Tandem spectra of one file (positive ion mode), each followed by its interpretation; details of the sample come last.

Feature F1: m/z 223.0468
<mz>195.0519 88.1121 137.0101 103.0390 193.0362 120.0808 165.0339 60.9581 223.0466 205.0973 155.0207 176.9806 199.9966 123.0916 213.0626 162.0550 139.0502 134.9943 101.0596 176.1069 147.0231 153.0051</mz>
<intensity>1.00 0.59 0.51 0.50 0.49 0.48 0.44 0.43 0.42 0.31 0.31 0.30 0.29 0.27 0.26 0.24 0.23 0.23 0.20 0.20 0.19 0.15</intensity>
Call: Neutral losses: CO to 195.0519, CH2O to 193.0362. Small ions: 139.0502 C6H7N2O2+, 103.0390 C4H7O3+, 101.0596 C5H9O2+. No confident formula. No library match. It comes off at 32 s.

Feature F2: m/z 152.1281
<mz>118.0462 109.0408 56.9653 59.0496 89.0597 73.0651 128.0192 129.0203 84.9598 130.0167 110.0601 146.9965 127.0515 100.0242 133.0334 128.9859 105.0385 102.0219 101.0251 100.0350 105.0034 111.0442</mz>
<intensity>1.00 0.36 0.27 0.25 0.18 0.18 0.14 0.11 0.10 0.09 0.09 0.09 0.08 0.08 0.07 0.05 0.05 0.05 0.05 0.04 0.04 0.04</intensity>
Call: Tentative composition C6H18NO3+. Much of the strong signal is not assigned to this ion. It comes off at 44 s.

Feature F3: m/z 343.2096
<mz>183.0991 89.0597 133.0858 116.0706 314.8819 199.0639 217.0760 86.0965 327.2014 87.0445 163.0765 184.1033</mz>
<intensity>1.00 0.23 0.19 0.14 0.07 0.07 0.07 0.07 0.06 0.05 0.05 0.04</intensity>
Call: Small ions: 116.0706 C5H10NO2+, 89.0597 C4H9O2+, 87.0445 C4H7O2+, 86.0965 C5H12N+. No confident formula. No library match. It comes off at 45 s.

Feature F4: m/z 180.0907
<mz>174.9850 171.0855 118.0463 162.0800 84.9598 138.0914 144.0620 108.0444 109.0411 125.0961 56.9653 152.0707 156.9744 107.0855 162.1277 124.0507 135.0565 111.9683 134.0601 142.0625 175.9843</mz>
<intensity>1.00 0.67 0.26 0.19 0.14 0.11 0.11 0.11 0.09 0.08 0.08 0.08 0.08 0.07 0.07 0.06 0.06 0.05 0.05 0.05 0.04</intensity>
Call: Neutral losses: H2O to 162.0800. Small ions: 152.0707 C8H10NO2+, 138.0914 C8H12NO+, 108.0444 C6H6NO+, 107.0855 C8H11+. No confident formula. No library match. It comes off at 46 s.

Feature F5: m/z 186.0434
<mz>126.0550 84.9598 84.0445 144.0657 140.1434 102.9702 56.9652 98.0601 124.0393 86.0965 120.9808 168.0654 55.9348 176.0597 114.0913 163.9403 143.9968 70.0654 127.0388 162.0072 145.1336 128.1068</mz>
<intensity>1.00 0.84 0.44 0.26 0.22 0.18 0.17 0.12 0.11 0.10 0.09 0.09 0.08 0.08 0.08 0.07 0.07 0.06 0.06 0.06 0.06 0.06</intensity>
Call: Small ions: 98.0601 C5H8NO+, 84.0445 C4H6NO+, 70.0654 C4H8N+. No confident formula. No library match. It comes off at 51 s.

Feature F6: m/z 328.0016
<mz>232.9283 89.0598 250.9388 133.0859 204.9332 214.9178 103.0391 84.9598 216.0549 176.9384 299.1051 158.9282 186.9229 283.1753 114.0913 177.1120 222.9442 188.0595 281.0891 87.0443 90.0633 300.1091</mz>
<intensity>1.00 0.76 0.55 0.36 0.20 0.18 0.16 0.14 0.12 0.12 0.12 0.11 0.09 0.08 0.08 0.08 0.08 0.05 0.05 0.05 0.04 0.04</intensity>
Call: Small ions: 114.0913 C6H12NO+, 103.0391 C4H7O3+, 89.0598 C4H9O2+. No confident formula. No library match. It comes off at 55 s.

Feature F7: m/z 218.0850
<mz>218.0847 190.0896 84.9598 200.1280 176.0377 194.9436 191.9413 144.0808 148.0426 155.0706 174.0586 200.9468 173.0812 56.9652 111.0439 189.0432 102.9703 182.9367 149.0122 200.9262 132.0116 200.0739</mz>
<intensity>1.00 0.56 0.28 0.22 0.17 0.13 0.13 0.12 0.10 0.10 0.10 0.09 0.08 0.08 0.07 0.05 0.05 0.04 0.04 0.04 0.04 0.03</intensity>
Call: Neutral losses: CO to 190.0896, C3H6 to 176.0377. Small ions: 155.0706 C8H11O3+, 111.0439 C6H7O2+. No confident formula. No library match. It comes off at 107 s.

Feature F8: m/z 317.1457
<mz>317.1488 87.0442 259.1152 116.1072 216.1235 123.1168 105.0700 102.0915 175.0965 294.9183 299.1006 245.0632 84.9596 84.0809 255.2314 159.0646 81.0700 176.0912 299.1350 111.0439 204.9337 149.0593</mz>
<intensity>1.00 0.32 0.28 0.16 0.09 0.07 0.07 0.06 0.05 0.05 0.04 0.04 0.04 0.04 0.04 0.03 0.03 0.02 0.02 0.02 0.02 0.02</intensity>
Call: Small ions: 123.1168 C9H15+, 116.1072 C6H14NO+, 111.0439 C6H7O2+, 105.0700 C8H9+, 102.0915 C5H12NO+, 87.0442 C4H7O2+, 84.0809 C5H10N+, 81.0700 C6H9+. No confident formula. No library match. It comes off at 109 s.

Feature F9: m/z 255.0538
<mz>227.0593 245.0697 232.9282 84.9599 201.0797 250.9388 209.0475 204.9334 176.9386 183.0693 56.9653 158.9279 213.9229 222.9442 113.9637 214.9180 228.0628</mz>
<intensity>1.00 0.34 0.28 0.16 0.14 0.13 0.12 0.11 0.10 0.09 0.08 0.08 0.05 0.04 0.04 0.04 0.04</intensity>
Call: Likely metal adduct ion. Estimated probability 0.54. It comes off at 132 s.

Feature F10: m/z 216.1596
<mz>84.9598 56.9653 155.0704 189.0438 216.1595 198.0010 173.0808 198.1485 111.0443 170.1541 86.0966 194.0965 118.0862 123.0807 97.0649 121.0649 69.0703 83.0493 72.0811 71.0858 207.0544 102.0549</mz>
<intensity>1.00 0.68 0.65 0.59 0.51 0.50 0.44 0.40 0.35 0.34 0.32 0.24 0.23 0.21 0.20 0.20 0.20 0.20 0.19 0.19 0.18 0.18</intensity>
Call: Tentative composition C11H22NO3+. It comes off at 134 s.

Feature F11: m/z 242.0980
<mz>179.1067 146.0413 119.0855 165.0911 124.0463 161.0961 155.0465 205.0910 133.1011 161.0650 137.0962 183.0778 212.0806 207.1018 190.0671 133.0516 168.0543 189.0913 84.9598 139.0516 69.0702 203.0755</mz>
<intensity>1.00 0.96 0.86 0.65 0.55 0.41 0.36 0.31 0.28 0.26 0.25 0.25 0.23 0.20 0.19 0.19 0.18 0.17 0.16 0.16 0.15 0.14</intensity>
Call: Small ions: 69.0702 C5H9+. No confident formula. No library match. It comes off at 161 s.

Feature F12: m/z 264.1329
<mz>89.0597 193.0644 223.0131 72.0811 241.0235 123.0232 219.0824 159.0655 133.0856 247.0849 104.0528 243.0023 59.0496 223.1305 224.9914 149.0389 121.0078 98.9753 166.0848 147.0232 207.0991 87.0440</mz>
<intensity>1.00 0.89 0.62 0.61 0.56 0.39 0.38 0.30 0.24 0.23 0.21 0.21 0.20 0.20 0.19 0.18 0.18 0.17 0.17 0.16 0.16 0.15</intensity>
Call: Small ions: 89.0597 C4H9O2+, 87.0440 C4H7O2+, 72.0811 C4H10N+, 59.0496 C3H7O+. No confident formula. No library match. It comes off at 173 s.

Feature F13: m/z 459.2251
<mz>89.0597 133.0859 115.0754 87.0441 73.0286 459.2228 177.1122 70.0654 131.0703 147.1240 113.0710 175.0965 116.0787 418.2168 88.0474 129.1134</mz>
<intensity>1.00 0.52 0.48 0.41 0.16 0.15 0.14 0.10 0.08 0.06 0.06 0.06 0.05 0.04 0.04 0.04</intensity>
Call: Small ions: 147.1240 C5H15N4O+, 131.0703 C6H11O3+, 115.0754 C6H11O2+, 113.0710 C5H9N2O+, 89.0597 C4H9O2+, 87.0441 C4H7O2+, 73.0286 C3H5O2+, 70.0654 C4H8N+. Tentative formulas, best first: C23H31N4O6+ (85% of fragment height). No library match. It comes off at 185 s.

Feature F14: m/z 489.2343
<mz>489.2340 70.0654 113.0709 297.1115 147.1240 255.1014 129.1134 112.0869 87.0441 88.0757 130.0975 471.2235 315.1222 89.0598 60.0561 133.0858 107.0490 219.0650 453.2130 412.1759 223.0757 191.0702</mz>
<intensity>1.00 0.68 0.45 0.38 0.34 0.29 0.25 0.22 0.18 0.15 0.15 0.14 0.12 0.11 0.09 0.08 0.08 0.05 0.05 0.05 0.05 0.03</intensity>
<ann>"C24H33N4O7+ precursor" "C4H8N+" "C5H9N2O+" "C18H17O4+" "C5H15N4O+" "C16H15O3+" "C5H13N4+" "C5H10N3+" "C4H7O2+" "C4H10NO+" "C5H12N3O+" "C24H31N4O6+ loss of H2O" "C18H19O5+" "" "" "" "C7H7O+" "C12H11O4+" "C24H29N4O5+ loss of 2 H2O" "C23H26NO6+ loss of CH7N3O" "C15H11O2+" "C11H11O3+"</ann>
Call: Likely formula C24H32N4O7 ([M+H]+, ion C24H33N4O7+). Estimated probability 0.86. It comes off at 185 s.

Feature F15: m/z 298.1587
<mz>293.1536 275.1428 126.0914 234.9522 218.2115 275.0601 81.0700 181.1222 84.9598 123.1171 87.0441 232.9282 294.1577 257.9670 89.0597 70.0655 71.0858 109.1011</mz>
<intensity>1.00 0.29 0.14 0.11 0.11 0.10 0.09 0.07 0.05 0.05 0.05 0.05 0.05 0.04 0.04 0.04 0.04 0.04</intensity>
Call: Small ions: 126.0914 C7H12NO+, 123.1171 C9H15+, 87.0441 C4H7O2+, 81.0700 C6H9+. No confident formula. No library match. It comes off at 209 s.

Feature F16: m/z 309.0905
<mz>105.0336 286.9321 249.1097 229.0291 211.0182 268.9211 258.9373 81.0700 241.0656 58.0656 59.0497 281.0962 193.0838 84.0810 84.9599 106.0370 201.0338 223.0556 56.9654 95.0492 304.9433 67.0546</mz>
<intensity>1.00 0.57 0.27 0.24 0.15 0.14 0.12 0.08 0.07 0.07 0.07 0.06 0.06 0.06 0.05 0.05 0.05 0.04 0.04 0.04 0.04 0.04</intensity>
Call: Small ions: 84.0810 C5H10N+, 81.0700 C6H9+, 59.0497 C3H7O+, 58.0656 C3H8N+. No confident formula. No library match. It comes off at 258 s.

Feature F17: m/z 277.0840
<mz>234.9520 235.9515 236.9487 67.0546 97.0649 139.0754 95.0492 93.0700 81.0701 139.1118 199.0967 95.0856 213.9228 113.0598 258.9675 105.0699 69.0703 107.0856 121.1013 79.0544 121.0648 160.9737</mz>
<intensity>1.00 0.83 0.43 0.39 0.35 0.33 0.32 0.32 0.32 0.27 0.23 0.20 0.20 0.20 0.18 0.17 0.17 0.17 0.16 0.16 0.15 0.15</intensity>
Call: Small ions: 139.1118 C9H15O+, 121.1013 C9H13+, 121.0648 C8H9O+, 113.0598 C6H9O2+, 107.0856 C8H11+, 105.0699 C8H9+, 97.0649 C6H9O+, 95.0856 C7H11+, 95.0492 C6H7O+, 93.0700 C7H9+, 81.0701 C6H9+, 79.0544 C6H7+, 69.0703 C5H9+, 67.0546 C5H7+. No confident formula. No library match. It comes off at 258 s.

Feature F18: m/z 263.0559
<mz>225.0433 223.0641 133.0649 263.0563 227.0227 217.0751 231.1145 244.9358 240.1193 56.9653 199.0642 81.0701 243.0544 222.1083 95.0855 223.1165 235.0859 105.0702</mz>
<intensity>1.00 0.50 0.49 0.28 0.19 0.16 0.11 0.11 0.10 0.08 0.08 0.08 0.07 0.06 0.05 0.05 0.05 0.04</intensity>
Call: No confident formula. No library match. It comes off at 277 s.

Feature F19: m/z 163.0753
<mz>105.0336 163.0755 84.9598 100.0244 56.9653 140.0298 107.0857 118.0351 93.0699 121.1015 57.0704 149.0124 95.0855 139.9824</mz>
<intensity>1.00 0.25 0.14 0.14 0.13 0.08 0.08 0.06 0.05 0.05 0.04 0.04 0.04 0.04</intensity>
<ann>"C7H5O+ loss of C3H6O" "C10H11O2+ precursor" "" "" "" "" "C8H11+ loss of C2O2" "" "C7H9+ loss of C3H2O2" "" "" "" "" ""</ann>
Call: Likely formula C10H10O2 ([M+H]+, ion C10H11O2+). Estimated probability 0.72. It comes off at 281 s.
Possible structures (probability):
- Benzoylacetone, CC(=O)CC(=O)c1ccccc1 as [M+H]+: 17%
- Allyl benzoate, C=CCOC(=O)c1ccccc1 as [M+H]+: 5%
- CC(C)C(=O)c1ccc(O)c(O)c1 as [M+H-H2O]+: 3%
- other: 75%

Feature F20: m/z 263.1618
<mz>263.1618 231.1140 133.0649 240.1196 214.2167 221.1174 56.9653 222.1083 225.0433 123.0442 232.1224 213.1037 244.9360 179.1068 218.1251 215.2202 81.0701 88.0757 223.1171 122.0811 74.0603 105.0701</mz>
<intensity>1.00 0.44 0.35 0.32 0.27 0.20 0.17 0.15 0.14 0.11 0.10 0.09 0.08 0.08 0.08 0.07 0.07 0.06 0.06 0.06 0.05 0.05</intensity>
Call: Tentative composition C14H24NaO3+. This ion alone may not settle the call. It comes off at 286 s.

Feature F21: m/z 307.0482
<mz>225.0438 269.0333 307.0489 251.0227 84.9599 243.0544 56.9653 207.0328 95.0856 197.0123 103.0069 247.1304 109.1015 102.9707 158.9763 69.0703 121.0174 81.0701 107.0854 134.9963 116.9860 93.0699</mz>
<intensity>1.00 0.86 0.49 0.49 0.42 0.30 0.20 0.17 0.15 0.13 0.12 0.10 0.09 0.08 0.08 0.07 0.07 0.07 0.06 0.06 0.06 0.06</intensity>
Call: Likely metal adduct ion. Estimated probability 0.87. It comes off at 294 s.

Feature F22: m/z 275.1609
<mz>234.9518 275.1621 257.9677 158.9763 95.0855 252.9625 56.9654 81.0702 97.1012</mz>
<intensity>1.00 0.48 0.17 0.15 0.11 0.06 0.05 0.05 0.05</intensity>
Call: Tentative composition C15H24NaO3+. This ion alone may not settle the call. Much of the strong signal is not assigned to this ion. It comes off at 297 s.

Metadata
Organism: Homo sapiens
MS platform: Q Exactive
Study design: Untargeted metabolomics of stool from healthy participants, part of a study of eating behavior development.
Clinical group: healthy
Extract: ethanol-water (9:1)
Method: C18 RP-UHPLC, Q Exactive, positive mode
Material: stool
Data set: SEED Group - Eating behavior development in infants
Tags: Metabolomics
